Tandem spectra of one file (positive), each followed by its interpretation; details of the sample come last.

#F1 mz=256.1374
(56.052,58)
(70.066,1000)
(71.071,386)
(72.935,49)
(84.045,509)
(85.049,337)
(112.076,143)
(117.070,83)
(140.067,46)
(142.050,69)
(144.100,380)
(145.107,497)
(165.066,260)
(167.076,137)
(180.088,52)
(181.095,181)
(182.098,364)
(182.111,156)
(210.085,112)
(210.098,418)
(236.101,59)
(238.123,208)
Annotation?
Composition C12H19N2O4+; not identified further. The selected precursor is its M+1 isotope peak. Eluted at 7.7 min.

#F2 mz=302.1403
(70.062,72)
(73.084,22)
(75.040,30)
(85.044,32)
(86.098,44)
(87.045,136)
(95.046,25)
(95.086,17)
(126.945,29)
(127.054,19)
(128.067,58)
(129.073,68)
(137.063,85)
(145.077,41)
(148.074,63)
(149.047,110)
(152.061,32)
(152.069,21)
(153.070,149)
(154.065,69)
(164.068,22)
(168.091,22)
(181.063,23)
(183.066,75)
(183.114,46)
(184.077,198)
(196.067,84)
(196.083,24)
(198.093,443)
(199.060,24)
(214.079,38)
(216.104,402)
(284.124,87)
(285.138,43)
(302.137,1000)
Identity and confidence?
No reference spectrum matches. Tentative formulas, best first: C14H24NO4S+, score 0.09. Small ions: 87.045 C4H7O2+. Eluted at 7.7 min.

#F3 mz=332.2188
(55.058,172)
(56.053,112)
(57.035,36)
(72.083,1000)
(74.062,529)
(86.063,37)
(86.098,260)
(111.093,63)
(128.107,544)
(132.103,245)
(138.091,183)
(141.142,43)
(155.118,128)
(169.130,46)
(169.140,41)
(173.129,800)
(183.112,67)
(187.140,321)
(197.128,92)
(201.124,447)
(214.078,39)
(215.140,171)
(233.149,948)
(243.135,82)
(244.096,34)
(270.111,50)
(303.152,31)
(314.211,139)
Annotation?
Composition C15H30N3O5+; not identified further. Likely class: Polypeptides. Eluted at 7.7 min.
Fragment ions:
  128.107 C7H14NO+
  132.103 C6H14NO2+
  138.091 C8H12NO+
  155.118 C8H15N2O+
  173.129 C8H17N2O2+
  183.112 C9H15N2O2+
  197.128 C10H17N2O2+
  201.124 C9H17N2O3+
  215.140 C10H19N2O3+
  233.149 C10H21N2O4+
  243.135 C11H19N2O4+

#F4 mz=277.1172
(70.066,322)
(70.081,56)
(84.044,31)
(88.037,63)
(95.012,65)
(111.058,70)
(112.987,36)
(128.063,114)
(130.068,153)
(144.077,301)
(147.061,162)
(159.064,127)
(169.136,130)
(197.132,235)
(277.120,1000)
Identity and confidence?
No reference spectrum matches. No formula scored well. Small ions: 84.044 C4H6NO+, 70.066 C4H8N+. Eluted at 7.7 min.

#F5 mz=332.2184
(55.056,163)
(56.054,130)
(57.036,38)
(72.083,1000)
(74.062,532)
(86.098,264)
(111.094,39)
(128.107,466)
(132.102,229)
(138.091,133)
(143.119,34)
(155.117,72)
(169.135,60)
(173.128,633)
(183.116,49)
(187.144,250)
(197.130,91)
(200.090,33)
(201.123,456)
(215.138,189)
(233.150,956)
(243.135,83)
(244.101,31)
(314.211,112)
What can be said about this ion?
Composition C15H30N3O5+; not identified further. Likely class: Polypeptides. Eluted at 7.7 min.
Fragment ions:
  128.107 C7H14NO+
  132.102 C6H14NO2+
  138.091 C8H12NO+
  155.117 C8H15N2O+
  173.128 C8H17N2O2+
  183.116 C14H15+
  187.144 C9H19N2O2+
  201.123 C9H17N2O3+
  215.138 C10H19N2O3+
  233.150 C10H21N2O4+
  243.135 C11H19N2O4+

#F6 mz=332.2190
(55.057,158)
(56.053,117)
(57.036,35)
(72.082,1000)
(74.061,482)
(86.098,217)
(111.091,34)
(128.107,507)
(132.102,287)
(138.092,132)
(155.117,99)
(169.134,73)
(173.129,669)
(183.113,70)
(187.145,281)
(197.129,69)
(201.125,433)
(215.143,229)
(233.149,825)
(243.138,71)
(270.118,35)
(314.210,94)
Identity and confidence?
Composition C15H30N3O5+; not identified further. Likely class: Polypeptides. Eluted at 7.7 min.
Fragment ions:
  86.098 C5H12N+
  128.107 C7H14NO+
  132.102 C6H14NO2+
  138.092 C8H12NO+
  155.117 C8H15N2O+
  169.134 C9H17N2O+
  173.129 C8H17N2O2+
  183.113 C9H15N2O2+
  187.145 C9H19N2O2+
  197.129 C10H17N2O2+
  201.125 C9H17N2O3+
  215.143 C13H17N3+•
  233.149 C10H21N2O4+

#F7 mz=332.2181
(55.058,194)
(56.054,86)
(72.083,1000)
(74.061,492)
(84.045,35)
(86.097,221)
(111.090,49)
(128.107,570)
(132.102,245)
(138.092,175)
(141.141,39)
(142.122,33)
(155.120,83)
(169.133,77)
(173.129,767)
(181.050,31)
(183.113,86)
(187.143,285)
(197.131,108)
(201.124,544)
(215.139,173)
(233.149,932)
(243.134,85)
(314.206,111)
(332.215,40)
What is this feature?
Composition C15H30N3O5+; not identified further. Likely class: Polypeptides. Eluted at 7.8 min.
Fragment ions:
  74.061 C3H8NO+
  86.097 C5H12N+
  128.107 C7H14NO+
  132.102 C6H14NO2+
  138.092 C8H12NO+
  169.133 C9H17N2O+
  173.129 C8H17N2O2+
  183.113 C9H15N2O2+
  187.143 C9H19N2O2+
  201.124 C9H17N2O3+
  215.139 C10H19N2O3+
  233.149 C10H21N2O4+
  243.134 C11H19N2O4+
  314.206 C15H28N3O4+
  332.215 C15H30N3O5+ precursor

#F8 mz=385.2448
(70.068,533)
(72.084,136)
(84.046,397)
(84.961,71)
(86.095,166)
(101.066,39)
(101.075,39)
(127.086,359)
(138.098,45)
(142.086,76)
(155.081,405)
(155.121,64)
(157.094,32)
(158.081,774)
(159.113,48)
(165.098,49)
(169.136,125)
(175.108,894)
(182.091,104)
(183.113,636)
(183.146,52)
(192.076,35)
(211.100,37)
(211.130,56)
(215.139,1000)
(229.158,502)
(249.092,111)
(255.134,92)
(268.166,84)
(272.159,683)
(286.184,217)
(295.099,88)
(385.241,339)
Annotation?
Tentative composition C18H33N4O5+. Eluted at 7.8 min.
Fragment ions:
  127.086 C6H11N2O+
  142.086 C7H12NO2+
  155.081 C7H11N2O2+
  158.081 C7H12NO3+
  159.113 C7H15N2O2+
  165.098 C4H13N4O3+
  175.108 C7H15N2O3+
  182.091 C8H12N3O2+
  183.113 C9H15N2O2+
  211.130 C7H19N2O5+
  215.139 C10H19N2O3+
  229.158 C16H21O+
  255.134 C12H19N2O4+
  268.166 C13H22N3O3+
  272.159 C12H22N3O4+
  385.241 C18H33N4O5+ precursor

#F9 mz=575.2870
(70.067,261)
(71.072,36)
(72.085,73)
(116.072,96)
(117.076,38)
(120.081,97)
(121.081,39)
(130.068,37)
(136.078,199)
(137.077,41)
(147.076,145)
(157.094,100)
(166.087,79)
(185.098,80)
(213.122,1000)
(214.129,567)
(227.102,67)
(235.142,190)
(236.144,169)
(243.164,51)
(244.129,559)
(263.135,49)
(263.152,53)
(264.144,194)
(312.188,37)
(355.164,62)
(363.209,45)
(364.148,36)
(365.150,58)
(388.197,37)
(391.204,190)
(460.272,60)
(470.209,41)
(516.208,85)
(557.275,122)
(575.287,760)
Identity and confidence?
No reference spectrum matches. No formula scored well. Mass differences fit H2O to 557.275. Small ions: 147.076 C5H11N2O3+, 120.081 C8H10N+, 116.072 C5H10NO2+. Eluted at 7.8 min.

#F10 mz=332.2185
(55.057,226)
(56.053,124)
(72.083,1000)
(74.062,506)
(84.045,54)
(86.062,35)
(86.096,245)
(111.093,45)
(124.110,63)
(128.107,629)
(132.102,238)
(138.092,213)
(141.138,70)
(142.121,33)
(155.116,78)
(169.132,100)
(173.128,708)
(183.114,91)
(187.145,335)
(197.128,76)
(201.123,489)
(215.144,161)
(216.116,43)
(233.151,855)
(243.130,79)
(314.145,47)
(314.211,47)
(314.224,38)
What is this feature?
Composition C15H30N3O5+; not identified further. Likely class: Polypeptides. Eluted at 7.8 min.
Fragment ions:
  84.045 C4H6NO+
  86.096 C5H12N+
  128.107 C7H14NO+
  132.102 C6H14NO2+
  138.092 C8H12NO+
  141.138 C8H17N2+
  173.128 C8H17N2O2+
  183.114 C9H15N2O2+
  187.145 C9H19N2O2+
  197.128 C10H17N2O2+
  201.123 C9H17N2O3+
  233.151 C10H21N2O4+

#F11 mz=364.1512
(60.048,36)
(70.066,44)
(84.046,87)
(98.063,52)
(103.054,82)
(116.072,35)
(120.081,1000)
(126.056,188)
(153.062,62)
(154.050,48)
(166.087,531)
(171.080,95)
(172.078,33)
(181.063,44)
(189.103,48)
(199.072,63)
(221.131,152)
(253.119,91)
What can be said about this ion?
Composition C17H22N3O6+; not identified further. Eluted at 7.8 min.
Fragment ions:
  70.066 C4H8N+
  103.054 C8H7+
  120.081 C8H10N+
  126.056 C6H8NO2+
  154.050 C7H8NO3+
  166.087 C9H12NO2+
  171.080 C12H11O+
  189.103 C11H13N2O+
  199.072 C8H11N2O4+
  253.119 C12H17N2O4+
Ranked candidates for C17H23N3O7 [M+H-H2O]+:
  Glu-Ser-Phe, NC(CCC(=O)O)C(=O)NC(CO)C(=O)NC(Cc1ccccc1)C(=O)O (0.30)
  not listed (0.70)

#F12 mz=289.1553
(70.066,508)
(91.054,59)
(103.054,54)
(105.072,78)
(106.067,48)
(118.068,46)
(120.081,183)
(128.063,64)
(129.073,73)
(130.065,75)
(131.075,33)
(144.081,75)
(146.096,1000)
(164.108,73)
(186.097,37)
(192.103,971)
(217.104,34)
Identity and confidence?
Likely formula C16H20N2O3 ([M+H]+, ion C16H21N2O3+). Likely class: Carboxylic acids and derivatives. Eluted at 7.9 min.
Fragment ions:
  91.054 C7H7+
  103.054 C8H7+
  120.081 C8H10N+
  130.065 C9H8N+
  144.081 C10H10N+
  146.096 C10H12N+
  164.108 C10H14NO+
  192.103 C11H14NO2+

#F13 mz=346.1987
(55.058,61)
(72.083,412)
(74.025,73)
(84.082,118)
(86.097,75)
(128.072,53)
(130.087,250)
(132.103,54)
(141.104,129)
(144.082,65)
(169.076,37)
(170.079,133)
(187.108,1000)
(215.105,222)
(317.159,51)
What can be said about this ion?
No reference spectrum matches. No formula scored well. Small ions: 144.082 C10H10N+, 132.103 C6H14NO2+, 130.087 C6H12NO2+, 86.097 C5H12N+. Eluted at 7.9 min.

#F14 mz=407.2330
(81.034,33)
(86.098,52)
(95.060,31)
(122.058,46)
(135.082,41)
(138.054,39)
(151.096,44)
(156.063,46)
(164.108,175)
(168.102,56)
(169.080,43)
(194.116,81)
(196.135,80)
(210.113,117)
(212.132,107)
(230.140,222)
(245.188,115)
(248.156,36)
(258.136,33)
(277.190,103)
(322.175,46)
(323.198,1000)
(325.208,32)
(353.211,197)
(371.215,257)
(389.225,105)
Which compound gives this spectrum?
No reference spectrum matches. No formula scored well. Mass differences fit H2O to 389.225. Small ions: 164.108 C10H14NO+. Eluted at 7.9 min.

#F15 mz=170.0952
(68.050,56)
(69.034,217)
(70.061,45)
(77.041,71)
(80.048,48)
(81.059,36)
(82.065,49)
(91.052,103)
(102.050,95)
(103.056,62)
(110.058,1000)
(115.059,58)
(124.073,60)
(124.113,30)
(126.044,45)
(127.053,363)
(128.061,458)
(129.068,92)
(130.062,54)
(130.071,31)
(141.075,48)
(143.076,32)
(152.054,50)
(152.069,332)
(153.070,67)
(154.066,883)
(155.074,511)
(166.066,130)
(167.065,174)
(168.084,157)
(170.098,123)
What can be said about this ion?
Tentative composition C12H12N+. Some main peaks are unassigned, so the spectrum may be mixed. Eluted at 7.9 min.

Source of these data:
Source given for the study: vinegar
Acquired on: Agilent 5977B,  TripleTOF5600
Material: commercial vinegar
Project: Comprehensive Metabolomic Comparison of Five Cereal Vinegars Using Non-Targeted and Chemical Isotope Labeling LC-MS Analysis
